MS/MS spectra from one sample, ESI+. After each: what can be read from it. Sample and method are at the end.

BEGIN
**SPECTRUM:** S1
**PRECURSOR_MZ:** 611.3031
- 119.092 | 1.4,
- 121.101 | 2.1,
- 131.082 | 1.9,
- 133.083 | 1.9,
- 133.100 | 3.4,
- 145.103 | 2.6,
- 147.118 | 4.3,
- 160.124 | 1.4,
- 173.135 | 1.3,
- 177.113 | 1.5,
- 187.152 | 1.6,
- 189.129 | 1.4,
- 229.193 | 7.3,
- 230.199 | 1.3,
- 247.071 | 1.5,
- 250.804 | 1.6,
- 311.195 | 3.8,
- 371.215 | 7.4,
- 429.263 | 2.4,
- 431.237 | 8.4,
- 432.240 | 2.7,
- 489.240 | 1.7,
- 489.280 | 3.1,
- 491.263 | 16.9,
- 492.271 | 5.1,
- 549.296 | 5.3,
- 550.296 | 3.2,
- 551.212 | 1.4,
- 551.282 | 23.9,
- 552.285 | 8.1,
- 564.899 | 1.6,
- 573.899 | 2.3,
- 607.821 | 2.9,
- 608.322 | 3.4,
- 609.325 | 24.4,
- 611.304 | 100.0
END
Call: Tentative composition C29H48NaO12+. This scan alone may not settle the call. Elutes at 358 s.

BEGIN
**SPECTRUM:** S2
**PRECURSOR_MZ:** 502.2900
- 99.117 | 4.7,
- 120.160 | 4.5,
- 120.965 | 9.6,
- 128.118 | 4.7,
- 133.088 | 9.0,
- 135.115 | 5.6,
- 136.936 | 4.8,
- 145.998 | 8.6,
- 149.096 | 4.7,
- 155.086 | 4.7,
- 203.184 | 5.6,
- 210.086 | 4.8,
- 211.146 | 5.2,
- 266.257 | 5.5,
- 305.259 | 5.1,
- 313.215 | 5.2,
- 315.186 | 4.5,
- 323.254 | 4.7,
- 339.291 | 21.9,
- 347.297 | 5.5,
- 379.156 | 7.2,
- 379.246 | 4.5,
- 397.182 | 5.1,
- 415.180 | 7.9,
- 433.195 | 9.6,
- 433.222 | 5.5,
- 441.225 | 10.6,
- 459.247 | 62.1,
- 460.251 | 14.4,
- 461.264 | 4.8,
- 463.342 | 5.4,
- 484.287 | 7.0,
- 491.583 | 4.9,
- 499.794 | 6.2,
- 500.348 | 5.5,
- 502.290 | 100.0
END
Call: Tentatively the lipid LPE 18:1 (C23H46NO7P, [M+Na]+). Elutes at 358 s.
Fragment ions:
  502.290 precursor
  459.247 C21H41NaO7P+ (loss of C2H5N)
  155.086 C12H11+
  149.096 C10H13O+
  145.998 C2H6NNaO3P+
  133.088 C9H11N+•
  99.117 C7H15+

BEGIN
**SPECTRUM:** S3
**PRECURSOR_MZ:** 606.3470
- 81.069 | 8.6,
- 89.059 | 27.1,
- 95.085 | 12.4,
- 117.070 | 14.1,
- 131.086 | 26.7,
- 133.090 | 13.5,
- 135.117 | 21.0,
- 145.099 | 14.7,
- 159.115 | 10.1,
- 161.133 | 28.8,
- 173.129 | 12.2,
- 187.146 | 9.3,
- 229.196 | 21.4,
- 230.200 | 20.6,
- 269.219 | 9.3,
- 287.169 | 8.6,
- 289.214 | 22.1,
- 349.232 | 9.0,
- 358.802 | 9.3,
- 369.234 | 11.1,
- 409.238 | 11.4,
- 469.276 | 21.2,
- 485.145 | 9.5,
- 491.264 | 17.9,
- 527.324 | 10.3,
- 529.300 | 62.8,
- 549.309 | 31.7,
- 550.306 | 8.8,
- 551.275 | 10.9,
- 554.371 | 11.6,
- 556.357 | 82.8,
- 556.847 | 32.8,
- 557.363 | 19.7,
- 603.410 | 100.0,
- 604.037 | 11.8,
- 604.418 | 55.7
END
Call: Tentative composition C29H52NO12+. This scan alone may not settle the call. Elutes at 358 s.

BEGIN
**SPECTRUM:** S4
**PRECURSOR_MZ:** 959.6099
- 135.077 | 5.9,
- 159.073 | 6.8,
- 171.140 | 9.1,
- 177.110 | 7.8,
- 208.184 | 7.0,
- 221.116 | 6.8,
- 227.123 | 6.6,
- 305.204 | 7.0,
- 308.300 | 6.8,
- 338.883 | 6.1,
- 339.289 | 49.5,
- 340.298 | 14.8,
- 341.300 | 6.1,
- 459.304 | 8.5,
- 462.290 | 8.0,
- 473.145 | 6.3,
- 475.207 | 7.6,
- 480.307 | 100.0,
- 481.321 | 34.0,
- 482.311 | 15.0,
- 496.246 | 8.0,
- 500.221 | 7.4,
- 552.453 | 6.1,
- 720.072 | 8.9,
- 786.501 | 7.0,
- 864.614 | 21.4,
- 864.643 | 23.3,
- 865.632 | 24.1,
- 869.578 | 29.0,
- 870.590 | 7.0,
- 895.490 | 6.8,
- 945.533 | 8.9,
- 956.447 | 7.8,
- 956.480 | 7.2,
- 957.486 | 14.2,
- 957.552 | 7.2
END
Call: Ion formula C46H93N2O14P2+; adduct and structure open. This scan alone may not settle the call. Elutes at 359 s.
Fragment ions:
  869.578 C43H87N2O11P2+ (loss of C3H6O3)
  786.501 C38H78NO11P2+
  552.453 C33H63NO3P+
  480.307 C23H47NO7P+
  340.298 C24H38N+
  339.289 C21H39O3+
  227.123 C7H19N2O6+
  221.116 C13H17O3+

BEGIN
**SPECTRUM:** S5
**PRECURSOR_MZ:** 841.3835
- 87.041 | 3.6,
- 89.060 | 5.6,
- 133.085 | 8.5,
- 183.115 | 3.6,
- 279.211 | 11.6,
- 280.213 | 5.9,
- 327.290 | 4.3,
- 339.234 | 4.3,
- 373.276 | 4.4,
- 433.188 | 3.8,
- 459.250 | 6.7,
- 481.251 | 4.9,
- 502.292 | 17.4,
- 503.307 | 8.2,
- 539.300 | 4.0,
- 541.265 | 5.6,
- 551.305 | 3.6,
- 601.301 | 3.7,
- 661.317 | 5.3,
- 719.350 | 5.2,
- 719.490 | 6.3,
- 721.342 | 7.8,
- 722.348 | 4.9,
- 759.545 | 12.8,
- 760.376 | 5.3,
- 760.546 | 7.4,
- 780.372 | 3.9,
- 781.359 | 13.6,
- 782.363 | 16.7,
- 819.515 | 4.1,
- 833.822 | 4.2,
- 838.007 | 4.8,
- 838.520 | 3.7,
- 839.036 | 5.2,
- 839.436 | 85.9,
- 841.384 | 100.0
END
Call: Tentative composition C39H62NaO18+. Another ion of the same compound would help confirm this. Elutes at 360 s.

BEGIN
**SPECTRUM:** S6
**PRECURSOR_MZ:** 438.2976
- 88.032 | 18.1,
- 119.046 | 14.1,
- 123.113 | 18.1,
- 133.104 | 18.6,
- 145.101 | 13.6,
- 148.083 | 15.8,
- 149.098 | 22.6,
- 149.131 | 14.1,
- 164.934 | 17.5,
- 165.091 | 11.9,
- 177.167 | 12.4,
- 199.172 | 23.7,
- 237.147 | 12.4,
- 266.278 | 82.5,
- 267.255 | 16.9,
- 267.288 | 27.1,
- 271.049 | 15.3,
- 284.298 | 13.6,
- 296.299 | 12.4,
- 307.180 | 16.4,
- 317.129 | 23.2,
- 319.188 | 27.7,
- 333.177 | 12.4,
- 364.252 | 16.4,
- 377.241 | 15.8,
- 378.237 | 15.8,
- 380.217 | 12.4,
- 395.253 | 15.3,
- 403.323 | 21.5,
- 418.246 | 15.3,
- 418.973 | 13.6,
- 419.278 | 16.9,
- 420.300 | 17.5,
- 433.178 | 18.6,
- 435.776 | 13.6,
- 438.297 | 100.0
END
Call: Tentative composition C21H45NO6P+. Possibly formed in the source. Elutes at 361 s.

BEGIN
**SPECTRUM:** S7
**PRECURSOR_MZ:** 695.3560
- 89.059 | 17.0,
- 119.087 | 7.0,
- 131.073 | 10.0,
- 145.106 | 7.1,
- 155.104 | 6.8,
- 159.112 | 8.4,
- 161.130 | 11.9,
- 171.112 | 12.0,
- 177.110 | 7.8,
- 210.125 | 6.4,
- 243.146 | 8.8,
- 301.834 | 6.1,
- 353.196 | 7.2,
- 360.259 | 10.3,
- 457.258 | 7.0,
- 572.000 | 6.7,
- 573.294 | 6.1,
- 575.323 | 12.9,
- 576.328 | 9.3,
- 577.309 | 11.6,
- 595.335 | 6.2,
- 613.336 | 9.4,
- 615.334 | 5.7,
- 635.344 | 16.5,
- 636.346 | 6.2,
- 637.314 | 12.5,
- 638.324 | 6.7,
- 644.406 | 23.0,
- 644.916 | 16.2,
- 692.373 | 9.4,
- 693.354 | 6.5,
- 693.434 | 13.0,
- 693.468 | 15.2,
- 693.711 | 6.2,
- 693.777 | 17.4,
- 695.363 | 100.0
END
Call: Fragments with one fitting formula: 159.112 C7H15N2O2+, 89.059 C4H9O2+. Often a marker: 89.059 (polyethylene glycol unit); isomers are possible. No confident formula. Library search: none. Elutes at 361 s.

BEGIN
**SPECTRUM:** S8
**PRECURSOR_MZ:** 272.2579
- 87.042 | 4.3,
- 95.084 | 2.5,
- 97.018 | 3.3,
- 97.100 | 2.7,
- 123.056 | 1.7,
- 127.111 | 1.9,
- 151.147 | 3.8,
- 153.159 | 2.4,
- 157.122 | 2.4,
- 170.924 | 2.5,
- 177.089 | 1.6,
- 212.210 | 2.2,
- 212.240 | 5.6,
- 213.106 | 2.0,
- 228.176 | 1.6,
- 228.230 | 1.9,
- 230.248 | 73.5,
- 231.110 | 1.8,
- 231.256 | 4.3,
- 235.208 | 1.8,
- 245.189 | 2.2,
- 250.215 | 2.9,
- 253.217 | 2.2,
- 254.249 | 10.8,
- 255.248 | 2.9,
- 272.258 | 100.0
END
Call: Ion C16H34NO2+, likely [M+H]+ of C16H33NO2; structure open. This scan alone may not settle the call. Elutes at 362 s.
Fragment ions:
  272.258 precursor
  230.248 C14H32NO+ (loss of C2H2O)
Candidates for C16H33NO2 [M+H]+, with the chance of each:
  0.06 CC(=O)NCCCCCCCCCCCCCCO (in silico)
  0.04 CCCCCCCCCCCCC(CO)NC(C)=O (in silico)
  0.90 none of these

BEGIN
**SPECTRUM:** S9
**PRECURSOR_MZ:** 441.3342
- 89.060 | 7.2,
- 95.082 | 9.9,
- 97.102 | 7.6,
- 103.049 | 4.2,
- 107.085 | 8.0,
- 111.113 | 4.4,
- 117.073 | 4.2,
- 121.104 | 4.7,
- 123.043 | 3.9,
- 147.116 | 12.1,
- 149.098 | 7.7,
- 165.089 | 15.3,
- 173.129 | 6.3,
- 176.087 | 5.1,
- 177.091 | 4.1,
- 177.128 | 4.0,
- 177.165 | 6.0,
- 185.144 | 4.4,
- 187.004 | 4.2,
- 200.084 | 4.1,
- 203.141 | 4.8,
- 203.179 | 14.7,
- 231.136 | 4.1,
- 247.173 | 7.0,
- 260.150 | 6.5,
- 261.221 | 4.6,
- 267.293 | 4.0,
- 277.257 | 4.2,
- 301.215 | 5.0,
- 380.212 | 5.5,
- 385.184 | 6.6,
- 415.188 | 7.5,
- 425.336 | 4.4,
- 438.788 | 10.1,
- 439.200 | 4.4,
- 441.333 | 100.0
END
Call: Tentative composition C29H45O3+. This scan alone may not settle the call. Elutes at 362 s.

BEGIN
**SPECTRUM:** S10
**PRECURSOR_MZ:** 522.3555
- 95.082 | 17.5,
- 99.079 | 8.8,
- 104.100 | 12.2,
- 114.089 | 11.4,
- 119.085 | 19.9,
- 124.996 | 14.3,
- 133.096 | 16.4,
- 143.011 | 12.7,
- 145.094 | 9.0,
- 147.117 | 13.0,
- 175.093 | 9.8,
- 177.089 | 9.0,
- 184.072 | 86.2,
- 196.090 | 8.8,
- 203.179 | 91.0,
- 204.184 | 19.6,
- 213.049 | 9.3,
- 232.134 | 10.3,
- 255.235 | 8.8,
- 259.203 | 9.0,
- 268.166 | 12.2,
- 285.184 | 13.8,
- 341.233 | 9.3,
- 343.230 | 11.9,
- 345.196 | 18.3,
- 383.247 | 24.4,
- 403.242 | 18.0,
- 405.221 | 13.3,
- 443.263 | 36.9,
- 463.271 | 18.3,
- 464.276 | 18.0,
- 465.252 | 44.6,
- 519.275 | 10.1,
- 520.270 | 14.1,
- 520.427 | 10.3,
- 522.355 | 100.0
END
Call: Tentative composition C26H53NO7P+. Elutes at 362 s.

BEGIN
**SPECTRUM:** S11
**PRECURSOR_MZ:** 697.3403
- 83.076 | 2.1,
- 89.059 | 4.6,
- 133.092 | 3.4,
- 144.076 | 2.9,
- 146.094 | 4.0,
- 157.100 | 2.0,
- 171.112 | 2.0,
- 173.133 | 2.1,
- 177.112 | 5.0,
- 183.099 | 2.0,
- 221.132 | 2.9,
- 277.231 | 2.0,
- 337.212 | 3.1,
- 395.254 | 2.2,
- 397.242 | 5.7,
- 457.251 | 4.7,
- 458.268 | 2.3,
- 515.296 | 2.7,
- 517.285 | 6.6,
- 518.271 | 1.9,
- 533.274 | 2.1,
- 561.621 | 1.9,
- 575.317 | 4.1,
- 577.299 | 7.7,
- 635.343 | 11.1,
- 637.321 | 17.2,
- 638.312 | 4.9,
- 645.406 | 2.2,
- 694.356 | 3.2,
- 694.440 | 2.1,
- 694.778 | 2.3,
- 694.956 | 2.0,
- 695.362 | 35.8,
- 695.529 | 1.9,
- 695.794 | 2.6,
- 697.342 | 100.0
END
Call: Tentative composition C33H54NaO14+. This scan alone may not settle the call. Elutes at 363 s.

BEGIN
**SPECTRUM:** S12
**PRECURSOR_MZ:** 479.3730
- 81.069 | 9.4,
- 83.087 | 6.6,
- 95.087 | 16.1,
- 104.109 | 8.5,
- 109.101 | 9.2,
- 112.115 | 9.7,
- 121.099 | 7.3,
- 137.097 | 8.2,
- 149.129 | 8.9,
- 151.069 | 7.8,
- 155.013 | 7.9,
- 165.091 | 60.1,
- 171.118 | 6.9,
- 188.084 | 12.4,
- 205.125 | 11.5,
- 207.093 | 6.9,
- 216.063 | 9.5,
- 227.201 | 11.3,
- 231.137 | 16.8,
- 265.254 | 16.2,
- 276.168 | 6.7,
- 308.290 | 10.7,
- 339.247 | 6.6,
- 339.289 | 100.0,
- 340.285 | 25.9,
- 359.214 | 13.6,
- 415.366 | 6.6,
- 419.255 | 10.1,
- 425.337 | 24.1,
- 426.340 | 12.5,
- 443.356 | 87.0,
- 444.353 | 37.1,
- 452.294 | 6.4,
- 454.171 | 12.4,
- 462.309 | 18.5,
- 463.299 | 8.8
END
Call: Ion formula C29H51O5+; adduct and structure open. Elutes at 363 s.

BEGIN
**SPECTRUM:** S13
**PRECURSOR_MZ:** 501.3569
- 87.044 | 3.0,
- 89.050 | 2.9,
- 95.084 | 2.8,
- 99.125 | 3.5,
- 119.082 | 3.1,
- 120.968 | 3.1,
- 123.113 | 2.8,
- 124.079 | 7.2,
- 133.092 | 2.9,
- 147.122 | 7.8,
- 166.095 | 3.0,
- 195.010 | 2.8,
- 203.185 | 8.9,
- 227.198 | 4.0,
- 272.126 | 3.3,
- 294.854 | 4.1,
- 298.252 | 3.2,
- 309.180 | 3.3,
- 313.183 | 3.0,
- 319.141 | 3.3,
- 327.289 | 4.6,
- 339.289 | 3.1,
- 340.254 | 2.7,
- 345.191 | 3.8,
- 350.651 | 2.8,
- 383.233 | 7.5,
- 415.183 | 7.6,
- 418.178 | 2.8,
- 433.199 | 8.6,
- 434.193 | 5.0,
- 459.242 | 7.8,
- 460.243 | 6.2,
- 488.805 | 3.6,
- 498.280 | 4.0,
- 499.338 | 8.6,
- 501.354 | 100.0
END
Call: Tentative composition C29H50NaO5+. Another ion of the same compound would help confirm this. Elutes at 363 s.

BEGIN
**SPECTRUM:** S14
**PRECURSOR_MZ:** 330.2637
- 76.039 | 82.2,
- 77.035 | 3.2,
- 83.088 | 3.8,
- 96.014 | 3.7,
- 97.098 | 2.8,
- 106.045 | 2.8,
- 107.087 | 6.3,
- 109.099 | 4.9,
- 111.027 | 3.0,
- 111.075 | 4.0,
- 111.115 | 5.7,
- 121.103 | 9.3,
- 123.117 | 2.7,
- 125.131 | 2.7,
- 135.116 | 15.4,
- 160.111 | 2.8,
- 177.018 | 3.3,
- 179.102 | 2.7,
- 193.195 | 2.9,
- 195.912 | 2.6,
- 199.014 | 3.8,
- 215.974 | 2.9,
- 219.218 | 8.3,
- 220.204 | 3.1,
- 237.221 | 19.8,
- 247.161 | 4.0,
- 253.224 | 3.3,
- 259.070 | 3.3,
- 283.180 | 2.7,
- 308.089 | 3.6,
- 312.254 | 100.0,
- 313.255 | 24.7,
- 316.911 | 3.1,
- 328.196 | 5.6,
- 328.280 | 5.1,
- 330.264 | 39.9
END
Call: [M+H]+ of C18H35NO4; a weak lead is 3-hydroxyhexadecanoyl glycine, CCCCCCCCCCCCCC(O)CC(=O)NCC(=O)O or something close to it. This scan alone may not settle the call. Elutes at 364 s.
Fragment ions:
  330.264 precursor
  312.254 C18H34NO3+ (loss of H2O)
  237.221 C16H29O+ (loss of C2H7NO3)
  135.116 C10H15+
  76.039 C2H6NO2+
Candidates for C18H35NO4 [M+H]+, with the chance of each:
  0.18 3-hydroxyhexadecanoyl glycine, CCCCCCCCCCCCCC(O)CC(=O)NCC(=O)O
  0.82 none of these

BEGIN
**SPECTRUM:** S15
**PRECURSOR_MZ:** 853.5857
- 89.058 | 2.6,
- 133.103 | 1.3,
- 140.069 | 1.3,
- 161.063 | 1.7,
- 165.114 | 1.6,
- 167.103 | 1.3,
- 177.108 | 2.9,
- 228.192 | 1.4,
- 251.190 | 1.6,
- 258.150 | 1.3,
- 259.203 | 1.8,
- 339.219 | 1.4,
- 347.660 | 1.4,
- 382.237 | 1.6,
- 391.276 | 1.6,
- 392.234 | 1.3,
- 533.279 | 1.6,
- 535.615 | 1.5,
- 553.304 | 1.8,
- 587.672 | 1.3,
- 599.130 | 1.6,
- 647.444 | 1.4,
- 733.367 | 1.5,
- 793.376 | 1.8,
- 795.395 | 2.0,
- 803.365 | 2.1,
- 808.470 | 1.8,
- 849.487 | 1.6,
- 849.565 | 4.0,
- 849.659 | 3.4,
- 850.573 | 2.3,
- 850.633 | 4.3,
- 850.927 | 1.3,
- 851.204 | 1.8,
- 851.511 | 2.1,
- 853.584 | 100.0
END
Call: Tentative composition C42H86NaO15+. Another ion of the same compound would help confirm this. Elutes at 365 s.

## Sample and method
Organism or sample type: Homo sapiens
MS platform: maXis impact HD
Preparation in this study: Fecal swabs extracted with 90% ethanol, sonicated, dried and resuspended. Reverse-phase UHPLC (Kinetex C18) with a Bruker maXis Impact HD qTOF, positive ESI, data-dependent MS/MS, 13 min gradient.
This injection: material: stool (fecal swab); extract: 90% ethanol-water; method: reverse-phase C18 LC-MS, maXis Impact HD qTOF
Dataset: American Gut Phase 1 - Metabolomics
MassIVE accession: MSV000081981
